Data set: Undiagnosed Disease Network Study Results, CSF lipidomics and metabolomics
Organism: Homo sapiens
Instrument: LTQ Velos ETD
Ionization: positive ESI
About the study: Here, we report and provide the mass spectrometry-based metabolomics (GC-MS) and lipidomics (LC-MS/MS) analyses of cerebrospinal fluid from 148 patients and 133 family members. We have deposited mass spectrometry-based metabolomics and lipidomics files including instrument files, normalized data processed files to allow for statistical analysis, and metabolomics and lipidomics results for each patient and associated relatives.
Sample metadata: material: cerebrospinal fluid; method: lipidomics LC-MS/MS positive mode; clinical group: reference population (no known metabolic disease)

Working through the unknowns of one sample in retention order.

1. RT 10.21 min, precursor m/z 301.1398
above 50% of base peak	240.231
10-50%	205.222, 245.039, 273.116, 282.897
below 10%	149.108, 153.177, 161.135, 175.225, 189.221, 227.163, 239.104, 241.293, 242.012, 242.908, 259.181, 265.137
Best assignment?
Ion formula probably C16H22NaO4+. This ion alone may not settle the call.

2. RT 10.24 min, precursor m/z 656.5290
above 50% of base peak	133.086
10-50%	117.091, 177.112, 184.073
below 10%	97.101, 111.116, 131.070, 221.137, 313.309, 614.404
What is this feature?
Ion formula probably C34H74NO10+. This scan alone may not settle the call. (p = 0.69).
Assigned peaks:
- m/z 97.101 C7H13+
- m/z 111.116 C8H15+
- m/z 117.091 C6H13O2+

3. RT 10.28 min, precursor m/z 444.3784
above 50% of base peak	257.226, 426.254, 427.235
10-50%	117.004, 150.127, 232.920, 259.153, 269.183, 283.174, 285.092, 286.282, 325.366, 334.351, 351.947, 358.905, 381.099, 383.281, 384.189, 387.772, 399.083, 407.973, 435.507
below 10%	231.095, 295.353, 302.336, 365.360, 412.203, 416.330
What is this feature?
Likely siloxane background ion. This scan alone may not settle the call. (p = 0.93)

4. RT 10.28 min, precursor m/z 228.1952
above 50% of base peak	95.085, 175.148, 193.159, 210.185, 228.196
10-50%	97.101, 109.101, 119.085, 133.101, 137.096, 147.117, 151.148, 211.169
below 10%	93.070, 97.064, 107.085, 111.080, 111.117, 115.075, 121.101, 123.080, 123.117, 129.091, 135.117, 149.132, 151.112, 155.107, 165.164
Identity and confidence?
The ion is C13H26NO2+. This scan alone may not settle the call. (p = 0.97).
Assigned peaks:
- m/z 93.070 C7H9+ (C6H17NO2 lost)
- m/z 95.085 C7H11+ (C6H15NO2 lost)
- m/z 97.064 C6H9O+ (C7H17NO lost)
- m/z 97.101 C7H13+ (C6H13NO2 lost)
- m/z 107.085 C8H11+ (C5H15NO2 lost)
- m/z 109.101 C8H13+ (C5H13NO2 lost)
- m/z 111.080 C7H11O+ (C6H15NO lost)
- m/z 111.117 C8H15+ (C5H11NO2 lost)
- m/z 119.085 C9H11+ (C4H15NO2 lost)
- m/z 121.101 C9H13+ (C4H13NO2 lost)
- m/z 123.080 C8H11O+ (C5H15NO lost)
- m/z 123.117 C9H15+ (C4H11NO2 lost)
- m/z 129.091 C7H13O2+ (C6H13N lost)
- m/z 133.101 C10H13+ (C3H13NO2 lost)
- m/z 135.117 C10H15+ (C3H11NO2 lost)
- m/z 147.117 C11H15+ (C2H11NO2 lost)
- m/z 149.132 C11H17+ (C2H9NO2 lost)
- m/z 151.112 C10H15O+ (C3H11NO lost)
- m/z 151.148 C11H19+ (C2H7NO2 lost)
- m/z 165.164 C12H21+ (CH5NO2 lost)
- m/z 175.148 C13H19+ (2 H2O + NH3 lost)
- m/z 193.159 C13H21O+ (H2O + NH3 lost)
- m/z 210.185 C13H24NO+ (H2O lost)
- m/z 211.169 C13H23O2+ (NH3 lost)
- m/z 228.196 C13H26NO2+ precursor

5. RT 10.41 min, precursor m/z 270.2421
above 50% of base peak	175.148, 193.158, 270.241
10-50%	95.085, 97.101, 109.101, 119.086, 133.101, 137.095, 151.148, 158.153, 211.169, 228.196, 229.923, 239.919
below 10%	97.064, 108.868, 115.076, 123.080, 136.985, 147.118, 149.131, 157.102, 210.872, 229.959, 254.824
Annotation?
The ion is C16H32NO2+. This scan alone may not settle the call. (p = 0.93).
Assigned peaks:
- m/z 95.085 C7H11+ (C9H21NO2 lost)
- m/z 97.064 C6H9O+ (C10H23NO lost)
- m/z 97.101 C7H13+ (C9H19NO2 lost)
- m/z 109.101 C8H13+ (C8H19NO2 lost)
- m/z 115.076 C6H11O2+ (C10H21N lost)
- m/z 119.086 C9H11+ (C7H21NO2 lost)
- m/z 123.080 C8H11O+ (C8H21NO lost)
- m/z 133.101 C10H13+ (C6H19NO2 lost)
- m/z 137.095 C9H13O+ (C7H19NO lost)
- m/z 147.118 C11H15+ (C5H17NO2 lost)
- m/z 151.148 C11H19+ (C5H13NO2 lost)
- m/z 158.153 C9H20NO+ (C7H12O lost)
- m/z 175.148 C13H19+ (C3H13NO2 lost)
- m/z 193.158 C13H21O+ (C3H11NO lost)
- m/z 211.169 C13H23O2+ (C3H9N lost)
- m/z 228.196 C13H26NO2+ (C3H6 lost)
- m/z 270.241 C16H32NO2+ precursor

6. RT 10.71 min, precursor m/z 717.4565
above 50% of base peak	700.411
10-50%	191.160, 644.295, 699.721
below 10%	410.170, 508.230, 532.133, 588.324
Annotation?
Ion formula probably C42H61N4O6+. This scan alone may not settle the call. Some main peaks are unassigned, so the spectrum may be mixed.

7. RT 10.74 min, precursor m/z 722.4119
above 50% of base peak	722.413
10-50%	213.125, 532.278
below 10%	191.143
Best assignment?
Tentatively Antioxidant TH-1790, Cc1cc(C(C)(C)C)c(O)c(C)c1Cn1c(=O)n(Cc2c(C)cc(C(C)(C)C)c(O)c2C)c(=O)n(Cc2c(C)cc(C(C)(C)C)c(O)c2C)c1=O (C42H57N3O6, [M+Na]+). (p = 0.57).
Assigned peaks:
- m/z 191.143 C13H19O+
- m/z 722.413 C42H57N3NaO6+ precursor
Ranked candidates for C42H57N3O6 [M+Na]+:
- Antioxidant TH-1790, Cc1cc(C(C)(C)C)c(O)c(C)c1Cn1c(=O)n(Cc2c(C)cc(C(C)(C)C)c(O)c2C)c(=O)n(Cc2c(C)cc(C(C)(C)C)c(O)c2C)c1=O, p=57%
- CCc1cc(Cn2c(=O)n(Cc3cc(CC)c(O)c(C(C)(C)C)c3)c(=O)n(Cc3cc(CC)c(O)c(C(C)(C)C)c3)c2=O)cc(C(C)(C)C)c1O, p=4%
- CC(C)c1cc(Cn2c(=O)n(Cc3cc(C(C)C)c(O)c(C(C)C)c3)c(=O)n(Cc3cc(C(C)C)c(O)c(C(C)C)c3)c2=O)cc(C(C)C)c1O, p=4%
- not listed, p=35%

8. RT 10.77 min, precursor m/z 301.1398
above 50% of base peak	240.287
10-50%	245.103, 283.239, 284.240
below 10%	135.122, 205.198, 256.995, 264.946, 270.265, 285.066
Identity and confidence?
The ion is C16H22NaO4+. This ion alone may not settle the call.

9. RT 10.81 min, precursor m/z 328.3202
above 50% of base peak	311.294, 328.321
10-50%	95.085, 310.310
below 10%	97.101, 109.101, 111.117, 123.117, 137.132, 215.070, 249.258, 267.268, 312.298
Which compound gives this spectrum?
[M+H]+ of C20H41NO2; probably NAE 18:0, CCCCCCCCCCCCCCCCCC(=O)NCCO or a near isomer. Class: Organonitrogen compounds. (p = 0.70).
Assigned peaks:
- m/z 95.085 C7H11+
- m/z 97.101 C7H13+
- m/z 109.101 C8H13+
- m/z 123.117 C9H15+
- m/z 267.268 C18H35O+ (C2H7NO lost)
- m/z 310.310 C20H40NO+ (H2O lost)
- m/z 311.294 C20H39O2+ (NH3 lost)
- m/z 328.321 C20H42NO2+ precursor
Ranked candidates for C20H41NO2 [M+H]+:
- NAE 18:0, CCCCCCCCCCCCCCCCCC(=O)NCCO, p=70%
- not listed, p=30%

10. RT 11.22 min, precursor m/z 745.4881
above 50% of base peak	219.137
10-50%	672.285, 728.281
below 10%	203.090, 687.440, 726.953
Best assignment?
Ion formula probably C44H65N4O6+. This ion alone may not settle the call. (p = 0.70)

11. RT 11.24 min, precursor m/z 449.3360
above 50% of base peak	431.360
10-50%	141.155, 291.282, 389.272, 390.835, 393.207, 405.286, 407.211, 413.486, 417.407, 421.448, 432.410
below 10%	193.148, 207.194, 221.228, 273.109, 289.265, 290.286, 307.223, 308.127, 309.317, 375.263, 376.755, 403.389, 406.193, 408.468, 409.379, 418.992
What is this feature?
Ion formula probably C26H45N2O4+. This scan alone may not settle the call. Some main peaks are unassigned, so the spectrum may be mixed.

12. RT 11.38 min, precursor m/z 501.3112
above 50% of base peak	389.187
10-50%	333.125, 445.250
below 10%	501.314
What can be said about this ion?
C30H46O4P+; most likely C30H45O4P as [M+H]+. No structure assigned. (p = 0.78).
Assigned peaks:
- m/z 333.125 C18H22O4P+ (C12H24 lost)
- m/z 389.187 C22H30O4P+ (C8H16 lost)
- m/z 445.250 C26H38O4P+ (C4H8 lost)
- m/z 501.314 C30H46O4P+ precursor
Ranked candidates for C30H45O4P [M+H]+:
- CC1c2cc(C(C)(C)C)cc(C(C)(C)C)c2OP(=O)(O)Oc2c1cc(C(C)(C)C)cc2C(C)(C)C, p=22%
- Cc1c(C(C)(C)C)cc(C(C)(C)C)c2c1-c1c(C)c(C(C)(C)C)cc(C(C)(C)C)c1OP(=O)(O)O2, p=6%
- CC(C)(C)c1cc2c(c(C(C)(C)C)c1)OP(=O)(O)Oc1c(cc(C(C)(C)C)cc1C(C)(C)C)CC2, p=4%
- not listed, p=68%

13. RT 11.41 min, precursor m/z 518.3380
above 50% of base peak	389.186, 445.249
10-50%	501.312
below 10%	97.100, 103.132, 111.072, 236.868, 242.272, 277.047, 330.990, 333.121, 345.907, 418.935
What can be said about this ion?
Ion formula probably C30H49NO4P+. This ion alone may not settle the call. (p = 0.72).
Assigned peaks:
- m/z 389.186 C22H30O4P+ (C8H19N lost)
- m/z 445.249 C26H38O4P+ (C4H11N lost)
- m/z 501.312 C30H46O4P+ (NH3 lost)

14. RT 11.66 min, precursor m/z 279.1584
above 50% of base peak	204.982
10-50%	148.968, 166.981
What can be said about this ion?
The ion is C16H23O4+. This scan alone may not settle the call. Some main peaks are unassigned, so the spectrum may be mixed.

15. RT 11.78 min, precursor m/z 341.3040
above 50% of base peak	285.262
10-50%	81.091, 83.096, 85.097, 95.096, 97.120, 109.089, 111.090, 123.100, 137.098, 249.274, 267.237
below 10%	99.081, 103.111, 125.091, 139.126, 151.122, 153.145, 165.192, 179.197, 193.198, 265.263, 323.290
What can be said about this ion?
Ion formula probably C21H41O3+. This scan alone may not settle the call. Some main peaks are unassigned, so the spectrum may be mixed.

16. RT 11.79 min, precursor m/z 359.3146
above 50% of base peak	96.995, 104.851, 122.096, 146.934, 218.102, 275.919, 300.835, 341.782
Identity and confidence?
The ion is C21H43O4+. This scan alone may not settle the call.

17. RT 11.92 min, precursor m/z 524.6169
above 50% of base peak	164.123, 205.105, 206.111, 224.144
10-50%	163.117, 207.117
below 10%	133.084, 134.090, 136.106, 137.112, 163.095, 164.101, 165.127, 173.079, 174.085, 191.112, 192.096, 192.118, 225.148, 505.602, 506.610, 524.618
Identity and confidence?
Likely inorganic or metal-containing ion. This scan alone may not settle the call. (p = 0.73)

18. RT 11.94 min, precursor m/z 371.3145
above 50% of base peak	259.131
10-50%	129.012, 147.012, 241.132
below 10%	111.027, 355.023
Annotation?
The ion is C22H43O4+. This scan alone may not settle the call. Some main peaks are unassigned, so the spectrum may be mixed.

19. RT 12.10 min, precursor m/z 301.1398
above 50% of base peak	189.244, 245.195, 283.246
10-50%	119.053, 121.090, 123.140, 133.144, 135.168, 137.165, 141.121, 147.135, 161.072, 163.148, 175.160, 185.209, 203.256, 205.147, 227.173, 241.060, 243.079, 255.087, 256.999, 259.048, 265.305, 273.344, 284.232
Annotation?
Ion formula probably C16H22NaO4+. This scan alone may not settle the call.
